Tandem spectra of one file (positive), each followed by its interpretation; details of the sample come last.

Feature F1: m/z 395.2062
67.0546:0.08 C5H7+ | 81.0699:0.13 C6H9+ | 85.0285:0.29 C4H5O2+ | 93.0699:0.11 C7H9+ | 95.0855:0.14 C7H11+ | 98.0600:0.19 | 105.0699:0.19 C8H9+ | 107.0856:0.10 C8H11+ | 109.1012:0.08 C8H13+ | 113.0233:0.08 C5H5O3+ | 119.0854:0.17 C9H11+ | 121.1008:0.11 C9H13+ | 123.1164:0.11 C9H15+ | 131.0338:0.07 C5H7O4+ | 131.0854:0.12 C10H11+ | 133.1010:0.15 C10H13+ | 141.0181:0.06 C6H5O4+ | 141.1272:0.06 C9H17O+ | 145.1010:0.38 C11H13+ | 147.1170:0.10 C11H15+ | 155.1432:0.07 C10H19O+ | 159.1168:0.35 C12H15+ | 161.1326:0.09 C12H17+ | 173.1321:0.11 C13H17+ | 183.1380:0.17 C11H19O2+ | 201.1637:1.00 C15H21+ | 203.1790:0.06 C15H23+ | 219.1752:0.11 C15H23O+
ID: Best ion formula, uncertain: C21H31O7+. RT 3.9 min.

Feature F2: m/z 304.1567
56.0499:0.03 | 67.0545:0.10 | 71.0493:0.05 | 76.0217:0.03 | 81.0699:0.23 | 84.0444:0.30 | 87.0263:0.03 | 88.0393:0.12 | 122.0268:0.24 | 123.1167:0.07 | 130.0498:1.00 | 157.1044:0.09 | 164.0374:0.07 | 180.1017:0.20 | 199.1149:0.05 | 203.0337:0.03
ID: Tentative formulas, best first: C14H26NO4S+ (95% of fragment height). Top candidate: [M+H]+ of C14H25NO4S. Under C14H26NO4S+: fragment formulas: 199.1149 C11H19OS+, 180.1017 C10H14NO2+, 164.0374 C5H10NO3S+, 157.1044 C9H17S+, 130.0498 C5H8NO3+, 123.1167 C9H15+, 122.0268 C3H8NO2S+, 88.0393 C3H6NO2+, 84.0444 C4H6NO+, 81.0699 C6H9+, 71.0493 C4H7O+, 67.0545 C5H7+. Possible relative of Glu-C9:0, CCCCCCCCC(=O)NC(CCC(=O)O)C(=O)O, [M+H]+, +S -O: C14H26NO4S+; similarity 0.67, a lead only. RT 3.9 min.

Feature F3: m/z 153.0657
56.9651:0.01 | 61.0400:0.01 | 68.0078:0.01 | 69.0701:0.01 C5H9+ (loss of C2N2O2) | 71.0493:0.01 C4H7O+ (loss of C3H2N2O) | 77.0129:0.03 C4HN2+ (loss of C3H8O2) | 81.0700:0.01 C6H9+ (loss of CN2O2) | 84.0443:0.01 C4H6NO+ (loss of C3H3NO) | 86.0180:0.02 | 89.0232:0.01 | 93.0696:0.02 | 100.0199:0.01 | 100.0286:0.01 | 107.0490:0.01 | 107.0854:0.01 | 108.0442:0.01 C6H6NO+ (loss of CH3NO) | 110.0599:0.03 C6H8NO+ (loss of HNCO) | 122.0236:0.01 C6H4NO2+ (loss of CH5N) | 125.0708:0.01 C6H9N2O+ (loss of CO) | 126.0549:0.03 C6H8NO2+ (loss of HCN) | 135.0551:0.01 C7H7N2O+ (loss of H2O) | 135.1167:0.01 | 136.0394:0.02 C7H6NO2+ (loss of NH3) | 153.0657:1.00 precursor
ID: [M+H]+ of C7H8N2O2, probably N1-Methyl-2-pyridone-5-carboxamide, Cn1cc(C(N)=O)ccc1=O. RT 3.9 min.
Candidates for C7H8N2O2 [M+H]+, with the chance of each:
N1-Methyl-2-pyridone-5-carboxamide, Cn1cc(C(N)=O)ccc1=O, p=85%
other, p=15%

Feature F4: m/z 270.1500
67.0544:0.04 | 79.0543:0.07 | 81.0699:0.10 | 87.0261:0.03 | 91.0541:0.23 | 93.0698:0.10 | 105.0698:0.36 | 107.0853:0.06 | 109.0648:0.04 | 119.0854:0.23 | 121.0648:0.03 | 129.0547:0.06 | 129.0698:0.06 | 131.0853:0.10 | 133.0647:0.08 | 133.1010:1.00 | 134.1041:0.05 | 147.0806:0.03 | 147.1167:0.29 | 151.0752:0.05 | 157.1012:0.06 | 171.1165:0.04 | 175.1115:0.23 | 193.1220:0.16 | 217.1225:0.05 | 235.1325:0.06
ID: Fragments with one fitting formula: 157.1012 C12H13+, 147.1167 C11H15+, 133.1010 C10H13+, 131.0853 C10H11+, 129.0698 C10H9+, 119.0854 C9H11+, 107.0853 C8H11+, 105.0698 C8H9+, 93.0698 C7H9+, 91.0541 C7H7+, 81.0699 C6H9+, 79.0543 C6H7+. Possible markers: 91.0541 (benzyl or tropylium). RT 3.9 min.

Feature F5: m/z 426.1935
84.0808:0.06 C5H10N+ | 85.0284:0.04 C4H5O2+ | 86.0964:0.04 C5H12N+ | 97.1011:0.06 C7H13+ | 102.0912:0.18 C5H12NO+ | 104.1068:0.05 C5H14NO+ | 107.0853:0.05 C8H11+ | 109.1012:0.05 C8H13+ | 114.0661:0.13 | 121.1012:0.04 C9H13+ | 123.0438:0.08 C7H7O2+ | 126.0219:0.10 C2H8NO3S+ | 149.0598:0.05 C9H9O2+ | 149.0961:0.09 C10H13O+ | 165.0909:1.00 C10H13O2+ | 177.0906:0.09 C11H13O2+ | 189.0904:0.06 C12H13O2+ | 191.1064:0.07 C12H15O2+ | 203.1066:0.20 C13H15O2+ | 205.1221:0.05 C13H17O2+ | 208.0637:0.06 C7H14NO4S+ | 217.1220:0.06 C14H17O2+ | 233.1894:0.07 C16H25O+ | 251.1274:0.04 C14H19O4+ | 283.1685:0.14 C19H23O2+ | 301.1791:0.25 C19H25O3+ | 346.2016:0.19 C20H28NO4+ (loss of CH4O2S) | 426.1967:0.08 precursor
ID: Likely formula C21H31NO6S ([M+H]+, ion C21H32NO6S+). RT 3.9 min.

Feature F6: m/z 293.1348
67.0545:0.07 C5H7+ | 69.0701:0.40 C5H9+ | 71.0493:0.06 C4H7O+ | 79.0543:0.06 C6H7+ | 81.0699:0.15 C6H9+ | 83.0856:0.14 C6H11+ | 93.0698:0.16 C7H9+ | 95.0854:0.18 C7H11+ | 97.0647:0.22 C6H9O+ | 107.0854:0.20 C8H11+ | 108.0807:0.05 | 109.1011:0.11 C8H13+ | 111.0802:0.06 C7H11O+ | 111.1169:0.07 C8H15+ | 135.1167:0.69 C10H15+ | 136.1201:0.14 | 143.0884:0.18 | 153.1273:1.00 C10H17O+ | 154.1306:0.19 | 168.1016:0.15 | 171.1378:0.22 C10H19O2+ | 201.0544:0.21 | 202.0578:0.30 | 203.0599:0.67 | 204.0625:0.10 | 275.1304:0.31 | 276.1337:0.10 | 293.1350:0.84 precursor
ID: Best ion formula, uncertain: C14H22NaO5+. This ion alone may not settle the call. RT 3.9 min.

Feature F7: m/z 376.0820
61.0401:0.06 | 67.0544:0.03 | 81.0700:0.05 C6H9+ | 85.0284:0.05 C4H5O2+ | 93.0698:0.06 C7H9+ | 95.0854:0.07 C7H11+ | 105.0697:0.09 C8H9+ | 107.0854:0.07 C8H11+ | 119.0854:0.05 C9H11+ | 122.0269:0.05 C3H8NO2S+ | 130.0498:0.09 C5H8NO3+ | 131.0854:0.05 C10H11+ | 135.1164:0.05 C10H15+ | 145.1011:0.09 C11H13+ | 149.0597:0.05 C9H9O2+ | 153.0906:0.06 C9H13O2+ | 159.1166:0.04 C12H15+ | 162.0219:0.04 | 164.0374:0.03 | 173.1325:0.04 | 199.1486:0.04 | 201.1637:0.29 | 211.0363:0.17 C11H8NaO3+ | 219.1741:0.03 | 259.1690:0.04 | 296.1250:1.00 C16H19NNaO3+ (loss of SO3) | 297.1283:0.07 | 359.1849:0.04
ID: Likely formula C16H19NO6S ([M+Na]+, ion C16H19NNaO6S+). This ion alone may not settle the call. RT 3.9 min.

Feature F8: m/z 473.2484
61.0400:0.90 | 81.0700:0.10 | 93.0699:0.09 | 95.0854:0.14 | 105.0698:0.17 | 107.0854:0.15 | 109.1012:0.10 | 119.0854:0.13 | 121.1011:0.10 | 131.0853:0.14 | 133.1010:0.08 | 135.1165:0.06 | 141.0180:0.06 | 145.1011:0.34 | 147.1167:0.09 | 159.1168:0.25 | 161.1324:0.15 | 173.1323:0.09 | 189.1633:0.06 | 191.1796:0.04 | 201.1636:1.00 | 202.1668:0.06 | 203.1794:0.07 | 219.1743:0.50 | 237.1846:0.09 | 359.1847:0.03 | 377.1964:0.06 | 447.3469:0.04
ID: Tentative formulas, best first: C22H37N2O9+ (100% of fragment height). Under C22H37N2O9+: fragments: 377.1964 C21H29O6+, 237.1846 C15H25O2+, 219.1743 C15H23O+, 203.1794 C15H23+, 201.1636 C15H21+, 189.1633 C14H21+, 173.1323 C13H17+, 161.1324 C12H17+, 159.1168 C12H15+, 147.1167 C11H15+, 145.1011 C11H13+, 141.0180 C6H5O4+, 135.1165 C10H15+, 133.1010 C10H13+, 131.0853 C10H11+, 121.1011 C9H13+, 119.0854 C9H11+, 109.1012 C8H13+, 107.0854 C8H11+, 105.0698 C8H9+, 95.0854 C7H11+, 93.0699 C7H9+, 81.0700 C6H9+. RT 4.0 min.

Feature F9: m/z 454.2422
61.0400:0.08 | 81.0700:0.09 C6H9+ | 93.0698:0.10 C7H9+ | 95.0854:0.11 C7H11+ | 105.0699:0.14 C8H9+ | 107.0854:0.11 C8H11+ | 109.1012:0.08 C8H13+ | 119.0855:0.09 C9H11+ | 121.1009:0.08 C9H13+ | 131.0854:0.12 C10H11+ | 133.1012:0.06 C10H13+ | 135.1168:0.05 C10H15+ | 141.0181:0.04 C6H5O4+ | 145.1012:0.18 C11H13+ | 159.1169:0.12 C12H15+ | 161.1324:0.05 C12H17+ | 173.1325:0.06 C13H17+ | 181.0857:0.07 C10H13O3+ | 189.1639:0.06 C14H21+ | 201.1636:1.00 C15H21+ | 202.1670:0.05 | 207.1737:0.03 | 219.1744:0.62 C15H23O+ | 220.1779:0.05 | 237.1847:0.08 C15H25O2+ | 277.1406:0.14 | 278.1443:0.04 | 279.1577:0.04 C16H23O4+
ID: Best ion formula, uncertain: C23H36NO8+. This ion alone may not settle the call. RT 4.0 min.

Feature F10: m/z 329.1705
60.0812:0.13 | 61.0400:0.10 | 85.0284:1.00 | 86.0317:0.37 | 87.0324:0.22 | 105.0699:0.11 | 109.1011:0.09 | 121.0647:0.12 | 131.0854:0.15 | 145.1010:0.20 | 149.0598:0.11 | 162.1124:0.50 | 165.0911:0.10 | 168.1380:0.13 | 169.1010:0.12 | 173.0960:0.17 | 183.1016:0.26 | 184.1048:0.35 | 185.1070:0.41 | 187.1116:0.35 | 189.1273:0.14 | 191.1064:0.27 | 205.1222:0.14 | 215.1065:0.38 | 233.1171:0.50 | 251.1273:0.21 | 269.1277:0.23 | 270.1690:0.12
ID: Fragments with one fitting formula: 168.1380 C10H18NO+, 162.1124 C7H16NO3+, 145.1010 C11H13+, 131.0854 C10H11+, 121.0647 C8H9O+, 109.1011 C8H13+, 105.0699 C8H9+, 85.0284 C4H5O2+, 60.0812 C3H10N+. Possible markers: 85.0284 (the acylcarnitine marker). Tentative formulas, best first: C15H25N2O6+ (80% of fragment height). RT 4.0 min.

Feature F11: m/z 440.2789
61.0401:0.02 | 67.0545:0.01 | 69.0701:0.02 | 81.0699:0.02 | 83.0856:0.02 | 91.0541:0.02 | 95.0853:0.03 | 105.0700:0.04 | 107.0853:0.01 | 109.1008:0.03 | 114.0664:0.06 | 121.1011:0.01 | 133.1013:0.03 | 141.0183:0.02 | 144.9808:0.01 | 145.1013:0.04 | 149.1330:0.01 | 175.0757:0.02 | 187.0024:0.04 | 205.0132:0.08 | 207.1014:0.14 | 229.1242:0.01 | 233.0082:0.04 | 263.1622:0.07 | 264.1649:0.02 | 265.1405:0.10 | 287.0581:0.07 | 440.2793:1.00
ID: Fragments with one fitting formula: 149.1330 C11H17+, 145.1013 C11H13+, 141.0183 C6H5O4+, 133.1013 C10H13+, 121.1011 C9H13+, 114.0664 C4H8N3O+, 109.1008 C8H13+, 107.0853 C8H11+, 105.0700 C8H9+, 95.0853 C7H11+, 91.0541 C7H7+, 83.0856 C6H11+, 81.0699 C6H9+, 69.0701 C5H9+, 67.0545 C5H7+. RT 4.0 min.

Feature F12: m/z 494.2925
61.0401:0.12 | 72.0810:0.21 C4H10N+ | 81.0698:0.22 C6H9+ | 85.0286:0.10 C4H5O2+ | 93.0700:0.14 C7H9+ | 95.0856:0.12 C7H11+ | 98.0601:0.10 C5H8NO+ | 107.0857:0.14 C8H11+ | 121.1014:0.12 C9H13+ | 123.1167:0.10 C9H15+ | 126.0550:0.41 C6H8NO2+ | 133.1012:0.10 C10H13+ | 135.1167:0.13 C10H15+ | 138.0548:0.66 C7H8NO2+ | 144.0654:0.13 C6H10NO3+ | 145.1017:0.09 C11H13+ | 151.0389:0.09 C8H7O3+ | 168.0648:0.21 C8H10NO3+ | 186.0763:0.19 C8H12NO4+ | 204.0867:0.51 C8H14NO5+ | 223.1695:0.11 C14H23O2+ | 317.1880:0.10 | 318.1697:0.43 C18H24NO4+ | 319.1881:0.17 | 396.3246:0.26 C27H42NO+ (loss of H2O4S) | 414.3368:1.00 C27H44NO2+ (loss of SO3) | 415.3398:0.12 | 494.2936:0.18 precursor
ID: Best ion formula, uncertain: C27H44NO5S+. A better scan would help confirm this. RT 4.0 min.

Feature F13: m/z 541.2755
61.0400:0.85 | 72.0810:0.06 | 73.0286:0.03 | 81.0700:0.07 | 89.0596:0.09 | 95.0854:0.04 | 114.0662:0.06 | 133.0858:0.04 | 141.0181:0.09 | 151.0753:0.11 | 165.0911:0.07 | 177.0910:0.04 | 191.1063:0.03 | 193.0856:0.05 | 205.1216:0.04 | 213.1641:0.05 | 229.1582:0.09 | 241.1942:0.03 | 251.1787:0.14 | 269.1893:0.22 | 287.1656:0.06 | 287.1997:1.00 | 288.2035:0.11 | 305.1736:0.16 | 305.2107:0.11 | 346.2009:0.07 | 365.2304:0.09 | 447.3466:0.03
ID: Fragments with one fitting formula: 141.0181 C6H5O4+, 114.0662 C4H8N3O+, 89.0596 C4H9O2+, 81.0700 C6H9+, 72.0810 C4H10N+. Tentative formulas, best first: C26H41N2O10+ (92% of fragment height). RT 4.0 min.

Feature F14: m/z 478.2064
69.0701:0.04 C5H9+ | 84.0808:0.04 | 86.0964:0.25 C5H12N+ | 112.0756:0.27 C6H10NO+ | 123.0439:0.04 | 131.0490:0.09 C9H7O+ | 138.0911:0.04 | 149.0596:0.17 C9H9O2+ | 154.1225:0.05 C9H16NO+ | 189.0908:0.05 C12H13O2+ | 302.1741:1.00 C18H24NO3+ | 303.1773:0.09
ID: Likely formula C24H31NO9 ([M+H]+, ion C24H32NO9+). RT 4.0 min.

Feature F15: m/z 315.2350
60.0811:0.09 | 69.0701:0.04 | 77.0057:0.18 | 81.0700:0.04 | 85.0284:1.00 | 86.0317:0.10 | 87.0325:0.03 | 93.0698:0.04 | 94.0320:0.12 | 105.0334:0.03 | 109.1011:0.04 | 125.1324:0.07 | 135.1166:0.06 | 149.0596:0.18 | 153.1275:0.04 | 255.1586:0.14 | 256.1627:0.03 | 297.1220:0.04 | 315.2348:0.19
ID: Best ion formula, uncertain: C17H32NO4+. The selected precursor is its M+1 isotope peak. RT 4.0 min.

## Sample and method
Organism: Homo sapiens
Acquired on: Q Exactive
Preparation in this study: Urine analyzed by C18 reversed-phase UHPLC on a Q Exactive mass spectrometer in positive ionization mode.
Sample metadata: clinical group: healthy; material: urine; method: C18 RP-UHPLC positive mode, Q Exactive
Data set: SEED Grants - - Urine
Accession: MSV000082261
